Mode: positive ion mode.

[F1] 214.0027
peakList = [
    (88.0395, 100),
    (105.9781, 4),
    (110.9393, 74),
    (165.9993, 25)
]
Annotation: Precursor loses CH4S to 165.9993. Fragments with one fitting formula: 88.0395 C3H6NO2+. Formula candidates: C4H10NO5P2+ (score 0.11, explains 53%). Eluted at 3.2 min.

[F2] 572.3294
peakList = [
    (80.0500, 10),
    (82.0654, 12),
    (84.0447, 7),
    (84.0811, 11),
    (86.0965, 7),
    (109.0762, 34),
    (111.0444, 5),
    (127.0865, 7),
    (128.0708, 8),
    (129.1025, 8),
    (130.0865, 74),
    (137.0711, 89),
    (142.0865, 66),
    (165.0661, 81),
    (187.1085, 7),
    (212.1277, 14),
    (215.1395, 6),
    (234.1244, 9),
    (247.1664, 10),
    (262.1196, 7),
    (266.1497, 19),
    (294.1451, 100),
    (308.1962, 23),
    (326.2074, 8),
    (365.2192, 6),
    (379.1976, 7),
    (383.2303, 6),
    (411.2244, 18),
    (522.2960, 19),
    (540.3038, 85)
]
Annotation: Precursor loses CH4O to 540.3038. Formula candidates: C26H46N5O9+ (score 0.84, explains 88%). The first would be C26H45N5O9 as [M+H]+. Assuming C26H46N5O9+: peaks explained: 540.3038 C25H42N5O8+, 411.2244 C19H31N4O6+, 383.2303 C18H31N4O5+, 365.2192 C18H29N4O4+, 326.2074 C16H28N3O4+, 294.1451 C14H20N3O4+, 266.1497 C13H20N3O3+, 262.1196 C13H16N3O3+, 247.1664 C11H23N2O4+, 234.1244 C12H16N3O2+, 215.1395 C10H19N2O3+, 212.1277 C11H18NO3+, 187.1085 C8H15N2O3+, 165.0661 C8H9N2O2+, 142.0865 C7H12NO2+, 137.0711 C7H9N2O+, 130.0865 C6H12NO2+, 129.1025 C6H13N2O+, 128.0708 C6H10NO2+, 127.0865 C6H11N2O+, 111.0444 C6H7O2+, 109.0762 C6H9N2+, 86.0965 C5H12N+, 84.0811 C5H10N+, 84.0447 C4H6NO+, 82.0654 C5H8N+, 80.0500 C5H6N+. Eluted at 3.3 min.

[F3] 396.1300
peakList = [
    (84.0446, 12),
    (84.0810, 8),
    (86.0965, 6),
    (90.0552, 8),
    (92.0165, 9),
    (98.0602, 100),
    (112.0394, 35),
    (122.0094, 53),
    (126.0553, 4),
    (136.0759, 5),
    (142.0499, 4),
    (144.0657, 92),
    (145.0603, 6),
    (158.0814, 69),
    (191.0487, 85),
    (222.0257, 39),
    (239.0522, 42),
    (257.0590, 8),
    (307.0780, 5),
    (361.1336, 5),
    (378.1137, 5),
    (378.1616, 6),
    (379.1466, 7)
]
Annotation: Fragments with one fitting formula: 158.0814 C7H12NO3+, 144.0657 C6H10NO3+, 136.0759 C8H10NO+, 112.0394 C5H6NO2+, 98.0602 C5H8NO+, 90.0552 C3H8NO2+, 86.0965 C5H12N+, 84.0810 C5H10N+, 84.0446 C4H6NO+. Eluted at 3.5 min.

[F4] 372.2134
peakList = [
    (84.0446, 11, "C4H6NO+"),
    (84.0809, 25, "C5H10N+"),
    (86.0966, 27, "C5H12N+"),
    (87.0443, 12, "C4H7O2+"),
    (89.0597, 11, "C4H9O2+"),
    (99.0443, 16, "C5H7O2+"),
    (101.0600, 15, "C5H9O2+"),
    (102.0551, 9, "C4H8NO2+"),
    (116.0706, 18, "C5H10NO2+"),
    (129.1021, 11, "C6H13N2O+"),
    (130.0864, 52, "C6H12NO2+"),
    (143.0701, 17, "C7H11O3+"),
    (144.0661, 10, "C6H10NO3+"),
    (176.0921, 10, "C7H14NO4+ (C10H16N2O2 lost)"),
    (203.1069, 9, "C13H15O2+ (C4H15N3O4 lost)"),
    (215.1394, 63, "C10H19N2O3+ (C7H11NO3 lost)"),
    (231.1016, 11, "C14H15O3+ (C3H15N3O3 lost)"),
    (243.1342, 66, "C11H19N2O4+ (C6H11NO2 lost)"),
    (245.1182, 9, "C15H17O3+ (C2H13N3O3 lost)"),
    (259.0969, 10),
    (273.1127, 15),
    (273.1456, 10, "C12H21N2O5+ (C5H9NO lost)"),
    (277.1079, 10),
    (291.0871, 9),
    (291.1230, 18),
    (309.1003, 10),
    (309.1323, 14),
    (319.1178, 23),
    (337.0927, 17),
    (337.1284, 35),
    (340.1024, 9),
    (354.1520, 12),
    (354.1962, 9),
    (355.0971, 11),
    (355.1404, 27),
    (372.2136, 100, "C17H30N3O6+ precursor")
]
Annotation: C17H30N3O6+; most likely C17H29N3O6 as [M+H]+. No structure assigned. Eluted at 3.5 min.

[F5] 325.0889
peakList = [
    (78.9673, 13, "CH3S2+"),
    (84.0447, 5, "C4H6NO+"),
    (84.0810, 7, "C5H10N+"),
    (85.0285, 5, "C4H5O2+"),
    (86.0965, 8, "C5H12N+"),
    (87.0442, 39, "C4H7O2+"),
    (98.0602, 42, "C5H8NO+"),
    (102.0550, 10, "C4H8NO2+"),
    (124.0759, 13, "C7H10NO+"),
    (127.0393, 9, "C6H7O3+ (C5H14N2O2S2 lost)"),
    (134.0270, 12, "C4H8NO2S+ (C7H13NO3S lost)"),
    (144.0656, 35, "C6H10NO3+ (C5H11NO2S2 lost)"),
    (165.0041, 49, "C5H9O2S2+ (C6H12N2O3 lost)"),
    (176.0376, 6, "C6H10NO3S+ (C5H11NO2S lost)"),
    (179.1181, 100, "C10H15N2O+ (CH6O4S2 lost)"),
    (182.0306, 31, "C5H12NO2S2+ (C6H9NO3 lost)"),
    (215.1195, 14),
    (233.1282, 8),
    (247.1448, 6),
    (251.1391, 41),
    (263.1754, 79),
    (265.1199, 7),
    (265.1544, 8),
    (266.1628, 35),
    (275.1029, 6),
    (275.1392, 7),
    (279.1709, 6),
    (281.1502, 5),
    (289.1544, 39),
    (293.1131, 19),
    (293.1498, 13),
    (307.1281, 16),
    (307.1652, 33),
    (308.1127, 7),
    (310.1523, 27),
    (325.0916, 7, "C11H21N2O5S2+ precursor")
]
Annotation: Ion formula probably C11H21N2O5S2+. Eluted at 3.5 min.

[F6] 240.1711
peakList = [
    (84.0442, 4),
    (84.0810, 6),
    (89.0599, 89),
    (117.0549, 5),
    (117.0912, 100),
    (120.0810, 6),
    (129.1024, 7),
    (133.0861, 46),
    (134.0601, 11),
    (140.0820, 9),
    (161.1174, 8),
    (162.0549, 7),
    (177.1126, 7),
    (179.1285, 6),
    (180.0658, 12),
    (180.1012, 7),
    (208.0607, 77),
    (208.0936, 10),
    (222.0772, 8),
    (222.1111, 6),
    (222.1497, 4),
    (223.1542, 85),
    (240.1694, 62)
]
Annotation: Fragments with one fitting formula: 161.1174 C8H17O3+, 140.0820 C6H10N3O+, 129.1024 C6H13N2O+, 120.0810 C8H10N+, 117.0912 C6H13O2+, 89.0599 C4H9O2+, 84.0810 C5H10N+. Often a marker: 89.0599 (polyethylene glycol unit); isomers are possible. Eluted at 3.5 min.

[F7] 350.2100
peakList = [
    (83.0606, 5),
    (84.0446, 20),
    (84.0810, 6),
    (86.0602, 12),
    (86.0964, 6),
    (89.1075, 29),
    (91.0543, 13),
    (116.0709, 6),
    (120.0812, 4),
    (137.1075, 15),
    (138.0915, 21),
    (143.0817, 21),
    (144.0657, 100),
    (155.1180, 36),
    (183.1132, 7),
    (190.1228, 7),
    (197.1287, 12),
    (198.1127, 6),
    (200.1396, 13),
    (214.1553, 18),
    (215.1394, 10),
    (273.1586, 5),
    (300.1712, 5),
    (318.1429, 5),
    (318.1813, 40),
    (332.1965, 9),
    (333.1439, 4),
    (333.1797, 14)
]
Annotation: Fragments with one fitting formula: 155.1180 C8H15N2O+, 144.0657 C6H10NO3+, 143.0817 C6H11N2O2+, 138.0915 C8H12NO+, 137.1075 C8H13N2+, 116.0709 C5H10NO2+, 91.0543 C7H7+, 89.1075 C4H13N2+, 86.0964 C5H12N+, 86.0602 C4H8NO+, 84.0810 C5H10N+, 84.0446 C4H6NO+. Often a marker: 84.0446 (glutamate or glutamine fragment); isomers are possible. Eluted at 3.6 min.

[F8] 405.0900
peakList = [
    (84.0446, 10, "C4H6NO+"),
    (84.0811, 44, "C5H10N+"),
    (86.0966, 19, "C5H12N+"),
    (95.0493, 7, "C6H7O+"),
    (98.0602, 9, "C5H8NO+"),
    (101.0598, 6, "C5H9O2+"),
    (102.0551, 9, "C4H8NO2+"),
    (104.0532, 11, "C4H10NS+"),
    (106.9986, 7),
    (111.0442, 6, "C6H7O2+"),
    (116.0709, 9, "C5H10NO2+"),
    (120.0810, 8, "C8H10N+"),
    (121.0651, 6, "C8H9O+"),
    (129.1024, 43, "C6H13N2O+"),
    (130.0866, 11, "C6H12NO2+"),
    (136.0758, 7, "C8H10NO+"),
    (142.0863, 10, "C7H12NO2+"),
    (144.0659, 7, "C6H10NO3+"),
    (145.0431, 13, "C5H9N2OS+"),
    (146.1177, 5, "C7H16NO2+"),
    (157.0434, 21, "C6H9N2OS+"),
    (173.0386, 8, "C6H9N2O2S+"),
    (184.0980, 9, "C9H14NO3+"),
    (239.1044, 9, "C9H20O5P+ (C3H6N2O2S2 lost)"),
    (295.1310, 6, "C12H24O6P+ (H2N2OS2 lost)"),
    (307.1145, 100, "C12H23N2O3S2+ (H3PO4 lost)"),
    (359.1601, 7),
    (370.1220, 6),
    (373.1373, 10),
    (387.1506, 14)
]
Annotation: C12H26N2O7PS2+; most likely C12H25N2O7PS2 as [M+H]+. No structure assigned. Likely class: Carboxylic acids and derivatives. Eluted at 3.6 min.
Structure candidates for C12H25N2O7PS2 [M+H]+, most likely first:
  CSSCCNC(=O)CCNC(=O)C(O)C(C)(C)COP(=O)(O)O: 47%
  other: 53%

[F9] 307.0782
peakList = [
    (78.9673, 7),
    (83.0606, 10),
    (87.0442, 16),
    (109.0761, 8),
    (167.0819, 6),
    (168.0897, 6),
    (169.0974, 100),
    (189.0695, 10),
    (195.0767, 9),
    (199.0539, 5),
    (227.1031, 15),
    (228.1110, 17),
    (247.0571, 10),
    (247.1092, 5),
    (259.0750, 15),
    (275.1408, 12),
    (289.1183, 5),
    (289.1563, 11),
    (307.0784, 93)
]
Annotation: Precursor loses CH4S to 259.0750. Fragments with one fitting formula: 87.0442 C4H7O2+, 83.0606 C4H7N2+. Formula candidates: C11H19N2O4S2+ (score 0.30, explains 77%). Eluted at 3.6 min.

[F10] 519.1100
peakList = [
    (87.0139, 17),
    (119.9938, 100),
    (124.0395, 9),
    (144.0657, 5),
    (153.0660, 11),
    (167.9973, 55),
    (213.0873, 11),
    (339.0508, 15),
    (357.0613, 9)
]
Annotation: Fragments with one fitting formula: 153.0660 C7H9N2O2+, 124.0395 C6H6NO2+. Eluted at 3.7 min.

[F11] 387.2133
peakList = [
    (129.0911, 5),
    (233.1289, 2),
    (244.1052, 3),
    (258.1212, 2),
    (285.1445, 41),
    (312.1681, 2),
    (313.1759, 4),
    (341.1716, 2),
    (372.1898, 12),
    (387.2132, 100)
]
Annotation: Formula candidates: C18H31N2O7+ (score 0.61, explains 93%). The first would be C18H30N2O7 as [M+H]+. Assuming C18H31N2O7+: assigned ions: 341.1716 C16H25N2O6+, 313.1759 C15H25N2O5+, 285.1445 C13H21N2O5+, 129.0911 C7H13O2+. Eluted at 3.7 min.

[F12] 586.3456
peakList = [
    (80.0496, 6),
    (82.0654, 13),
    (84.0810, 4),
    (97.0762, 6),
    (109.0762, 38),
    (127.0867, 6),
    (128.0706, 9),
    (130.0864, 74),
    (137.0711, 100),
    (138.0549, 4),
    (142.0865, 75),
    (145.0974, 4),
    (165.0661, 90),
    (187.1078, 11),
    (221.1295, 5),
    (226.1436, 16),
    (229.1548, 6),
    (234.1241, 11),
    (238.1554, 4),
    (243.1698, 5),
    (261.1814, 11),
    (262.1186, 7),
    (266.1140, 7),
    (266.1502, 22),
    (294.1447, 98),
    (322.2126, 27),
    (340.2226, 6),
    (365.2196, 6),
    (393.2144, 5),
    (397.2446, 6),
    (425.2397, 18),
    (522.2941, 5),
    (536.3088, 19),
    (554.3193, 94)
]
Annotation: Precursor loses CH4O to 554.3193. Formula candidates: C27H48N5O9+ (score 0.87, explains 100%). The first would be C27H47N5O9 as [M+H]+. Assuming C27H48N5O9+: fragment formulas: 554.3193 C26H44N5O8+, 536.3088 C26H42N5O7+, 425.2397 C20H33N4O6+, 393.2144 C19H29N4O5+, 365.2196 C18H29N4O4+, 340.2226 C17H30N3O4+, 322.2126 C17H28N3O3+, 294.1447 C14H20N3O4+, 266.1502 C13H20N3O3+, 266.1140 C12H16N3O4+, 262.1186 C13H16N3O3+, 261.1814 C12H25N2O4+, 243.1698 C12H23N2O3+, 238.1554 C12H20N3O2+, 234.1241 C12H16N3O2+, 229.1548 C11H21N2O3+, 226.1436 C12H20NO3+, 221.1295 C12H17N2O2+, 187.1078 C8H15N2O3+, 165.0661 C8H9N2O2+, 145.0974 C6H13N2O2+, 142.0865 C7H12NO2+, 138.0549 C7H8NO2+, 137.0711 C7H9N2O+, 130.0864 C6H12NO2+, 128.0706 C6H10NO2+, 127.0867 C6H11N2O+, 109.0762 C6H9N2+, 97.0762 C5H9N2+, 84.0810 C5H10N+, 82.0654 C5H8N+, 80.0496 C5H6N+. Eluted at 3.7 min.

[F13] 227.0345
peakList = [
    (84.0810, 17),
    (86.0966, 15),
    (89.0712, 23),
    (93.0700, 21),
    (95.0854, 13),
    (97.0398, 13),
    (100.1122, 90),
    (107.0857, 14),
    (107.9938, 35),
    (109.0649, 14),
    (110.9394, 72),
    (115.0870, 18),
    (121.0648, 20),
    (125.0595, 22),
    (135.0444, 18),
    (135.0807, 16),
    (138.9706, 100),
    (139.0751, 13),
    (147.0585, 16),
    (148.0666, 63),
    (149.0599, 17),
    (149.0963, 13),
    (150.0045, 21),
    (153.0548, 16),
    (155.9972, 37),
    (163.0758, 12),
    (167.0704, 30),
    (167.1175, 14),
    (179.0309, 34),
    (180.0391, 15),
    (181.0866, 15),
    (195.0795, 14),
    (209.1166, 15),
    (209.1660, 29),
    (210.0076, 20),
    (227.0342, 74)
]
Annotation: Precursor loses NH3 to 210.0076, CH4S to 179.0309. Fragments with one fitting formula: 153.0548 C8H9O3+, 97.0398 C4H5N2O+, 89.0712 C3H9N2O+. Eluted at 3.7 min.

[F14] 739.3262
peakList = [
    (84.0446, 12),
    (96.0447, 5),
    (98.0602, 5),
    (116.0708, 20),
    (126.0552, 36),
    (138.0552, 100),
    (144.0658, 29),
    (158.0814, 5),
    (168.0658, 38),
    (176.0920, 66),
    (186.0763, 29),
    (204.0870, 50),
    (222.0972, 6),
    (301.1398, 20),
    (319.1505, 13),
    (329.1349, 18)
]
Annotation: Fragments with one fitting formula: 168.0658 C8H10NO3+, 144.0658 C6H10NO3+, 138.0552 C7H8NO2+, 126.0552 C6H8NO2+, 116.0708 C5H10NO2+, 98.0602 C5H8NO+, 84.0446 C4H6NO+. Eluted at 3.8 min.

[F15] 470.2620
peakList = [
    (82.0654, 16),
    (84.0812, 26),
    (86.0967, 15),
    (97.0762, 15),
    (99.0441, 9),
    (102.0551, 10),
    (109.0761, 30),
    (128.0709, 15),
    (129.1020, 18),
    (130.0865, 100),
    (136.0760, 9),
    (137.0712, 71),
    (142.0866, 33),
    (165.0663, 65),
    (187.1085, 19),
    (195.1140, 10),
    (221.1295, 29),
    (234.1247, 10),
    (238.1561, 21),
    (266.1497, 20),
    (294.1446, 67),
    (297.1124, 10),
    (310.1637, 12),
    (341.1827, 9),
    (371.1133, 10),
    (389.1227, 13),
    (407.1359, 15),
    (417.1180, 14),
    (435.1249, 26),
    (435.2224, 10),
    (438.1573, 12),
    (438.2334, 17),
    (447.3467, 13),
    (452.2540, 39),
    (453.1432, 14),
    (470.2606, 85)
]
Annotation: Fragments with one fitting formula: 142.0866 C7H12NO2+, 137.0712 C7H9N2O+, 136.0760 C8H10NO+, 130.0865 C6H12NO2+, 129.1020 C6H13N2O+, 128.0709 C6H10NO2+, 109.0761 C6H9N2+, 102.0551 C4H8NO2+, 99.0441 C5H7O2+, 97.0762 C5H9N2+, 86.0967 C5H12N+, 84.0812 C5H10N+, 82.0654 C5H8N+. Often a marker: 84.0812 (lysine or pipecolate immonium); isomers are possible. Formula candidates: C21H36N5O7+ (score 0.32, explains 77%). Eluted at 3.8 min.

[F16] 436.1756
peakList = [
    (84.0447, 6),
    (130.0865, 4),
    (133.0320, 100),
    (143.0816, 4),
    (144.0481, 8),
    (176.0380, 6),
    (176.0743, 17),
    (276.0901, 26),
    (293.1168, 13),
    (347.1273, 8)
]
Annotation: Formula candidates: C17H30N3O8S+ (score 0.62, explains 97%). The first would be C17H29N3O8S as [M+H]+. Assuming C17H30N3O8S+: fragment formulas: 347.1273 C14H23N2O6S+, 293.1168 C11H21N2O5S+, 276.0901 C11H18NO5S+, 176.0743 C7H14NO2S+, 176.0380 C6H10NO3S+, 144.0481 C6H10NOS+, 143.0816 C6H11N2O2+, 133.0320 C5H9O2S+, 130.0865 C6H12NO2+, 84.0447 C4H6NO+. Eluted at 3.9 min.

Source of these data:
Source given for the study: environmental samples
Instrument: Q Exactive
Study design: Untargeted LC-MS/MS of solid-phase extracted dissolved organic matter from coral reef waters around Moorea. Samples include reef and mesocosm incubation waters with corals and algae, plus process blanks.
Setting: coral reef, Moorea
Extract: solid-phase extraction (PPL)
Material: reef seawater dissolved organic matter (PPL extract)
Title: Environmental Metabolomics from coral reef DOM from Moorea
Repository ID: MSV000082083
